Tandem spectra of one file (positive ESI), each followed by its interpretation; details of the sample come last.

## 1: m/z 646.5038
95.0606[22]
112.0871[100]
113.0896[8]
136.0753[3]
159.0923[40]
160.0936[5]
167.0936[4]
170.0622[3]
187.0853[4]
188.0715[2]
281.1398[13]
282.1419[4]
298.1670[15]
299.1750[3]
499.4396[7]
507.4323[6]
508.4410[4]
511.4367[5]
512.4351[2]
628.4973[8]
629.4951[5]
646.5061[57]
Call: By mass alone: 159.0923 C10H11N2+, 112.0871 C5H10N3+, 95.0606 C5H7N2+. Commonly read as 159.0923 (tryptophan immonium), though other structures fit. No confident formula. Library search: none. Retention time: 501 s.

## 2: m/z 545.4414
112.0873[7] C5H10N3+
113.0920[3]
123.0828[3]
137.0668[8]
179.0930[23] C8H11N4O+
179.1304[3]
180.0745[5]
180.1144[4]
197.1030[5] C8H13N4O2+
220.0446[7]
222.0591[4]
237.1123[3]
293.1331[2]
485.4071[44]
486.4146[16]
487.4098[4]
527.4351[22] C32H55N4O2+ (loss of H2O)
528.4187[22] C32H54N3O3+ (loss of NH3)
529.4210[5]
543.3676[3]
543.4009[4]
545.4417[100] C32H57N4O3+ precursor
Call: Tentative composition C32H57N4O3+. This ion alone may not settle the call. Confidence 0.74. Retention time: 481 s.

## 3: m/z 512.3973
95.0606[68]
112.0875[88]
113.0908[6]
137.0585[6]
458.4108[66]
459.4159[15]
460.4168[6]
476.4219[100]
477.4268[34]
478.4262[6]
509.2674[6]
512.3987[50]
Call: Losses from the precursor: HCl to 476.4219. By mass alone: 95.0606 C5H7N2+. No confident formula. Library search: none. Retention time: 437 s.

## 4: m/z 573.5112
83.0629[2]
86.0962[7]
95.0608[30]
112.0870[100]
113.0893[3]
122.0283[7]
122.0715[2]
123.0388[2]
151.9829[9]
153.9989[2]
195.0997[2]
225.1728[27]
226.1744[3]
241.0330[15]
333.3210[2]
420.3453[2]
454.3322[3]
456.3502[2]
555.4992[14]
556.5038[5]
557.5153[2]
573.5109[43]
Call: Losses from the precursor: H2O to 555.4992. By mass alone: 112.0870 C5H10N3+, 95.0608 C5H7N2+, 86.0962 C5H12N+. Tentative formulas, best first: C35H65N4O2+ 0.11. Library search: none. Retention time: 508 s.

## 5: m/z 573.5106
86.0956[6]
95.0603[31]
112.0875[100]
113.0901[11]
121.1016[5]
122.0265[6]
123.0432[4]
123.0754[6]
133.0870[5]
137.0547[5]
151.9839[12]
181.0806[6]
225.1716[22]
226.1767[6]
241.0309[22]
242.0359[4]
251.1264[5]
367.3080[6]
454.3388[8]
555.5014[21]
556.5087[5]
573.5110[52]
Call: Losses from the precursor: H2O to 555.5014. By mass alone: 121.1016 C9H13+, 95.0603 C5H7N2+. Tentative formulas, best first: C35H65N4O2+ 0.10. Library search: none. Retention time: 509 s.

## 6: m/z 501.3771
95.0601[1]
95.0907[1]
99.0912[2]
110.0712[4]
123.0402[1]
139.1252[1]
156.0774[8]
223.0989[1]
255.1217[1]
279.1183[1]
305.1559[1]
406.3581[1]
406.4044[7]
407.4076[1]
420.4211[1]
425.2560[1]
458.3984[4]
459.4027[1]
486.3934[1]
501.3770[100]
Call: By mass alone: 110.0712 C5H8N3+, 99.0912 C5H11N2+, 95.0601 C5H7N2+. Commonly read as 110.0712 (histidine immonium), though other structures fit. No confident formula. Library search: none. Retention time: 509 s.

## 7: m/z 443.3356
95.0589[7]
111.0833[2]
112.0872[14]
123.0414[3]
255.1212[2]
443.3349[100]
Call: Tentative composition C28H44NO3+. The selected precursor is its M+1 isotope peak. Retention time: 497 s.

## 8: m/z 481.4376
84.0813[35] C5H10N+
85.0834[4]
115.0872[56] C5H11N2O+
116.0712[97] C5H10NO2+
117.0795[5]
123.0403[4]
129.1022[6] C6H13N2O+
130.0879[18]
133.0981[28] C5H13N2O2+
144.0811[18] C10H10N+
147.1136[7] C6H15N2O2+
209.0768[4]
237.1095[5]
349.3478[4] C24H45O+
353.1985[4]
418.4081[12]
450.4117[12]
462.4159[17]
463.4153[12]
464.4169[13]
465.4109[4]
481.4377[100] C29H57N2O3+ precursor
Call: Tentatively the lipid FA 24:1 amide of ornithine (C29H56N2O3, [M+H]+). A better scan would help confirm this. Confidence 0.51. Retention time: 507 s.

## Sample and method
MS platform: maXis
Study design: Crude synthetic mixtures of N-acyl amides, made with fatty acids of different chain lengths and unsaturation, were analysed by LC-MS/MS. The spectra serve as reference standards for reverse metabolomics searches of public datasets. There is no biological comparison.
Sample: method: LC-MS/MS positive mode, maXis Q-ToF; material: synthetic N-acyl amide mixture from C24:1 fatty acid; run type: standard
Study: Synthetic mixtures of acyl amides
Accession: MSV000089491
